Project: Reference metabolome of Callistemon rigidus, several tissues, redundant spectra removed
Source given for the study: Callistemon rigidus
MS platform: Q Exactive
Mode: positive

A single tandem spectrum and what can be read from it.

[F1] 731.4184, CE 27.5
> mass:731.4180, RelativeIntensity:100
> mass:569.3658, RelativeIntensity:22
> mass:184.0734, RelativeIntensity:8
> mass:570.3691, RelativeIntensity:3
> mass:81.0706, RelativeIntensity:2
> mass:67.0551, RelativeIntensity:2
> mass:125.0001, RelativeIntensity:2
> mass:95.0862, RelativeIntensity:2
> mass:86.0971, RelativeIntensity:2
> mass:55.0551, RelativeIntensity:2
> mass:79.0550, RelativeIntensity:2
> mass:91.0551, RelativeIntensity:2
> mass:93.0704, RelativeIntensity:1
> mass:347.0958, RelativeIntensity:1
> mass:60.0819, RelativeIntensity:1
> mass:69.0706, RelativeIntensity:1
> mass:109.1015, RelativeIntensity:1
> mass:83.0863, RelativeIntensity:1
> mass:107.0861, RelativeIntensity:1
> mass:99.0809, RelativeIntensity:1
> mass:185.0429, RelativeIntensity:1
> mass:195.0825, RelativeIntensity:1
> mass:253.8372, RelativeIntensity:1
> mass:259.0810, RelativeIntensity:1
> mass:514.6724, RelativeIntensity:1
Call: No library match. Formula: undetermined. Losses from the precursor: C6H10O5 to 569.3658. Low-mass fragments fit 95.0862 C7H11+, 93.0704 C7H9+, 86.0971 C5H12N+.
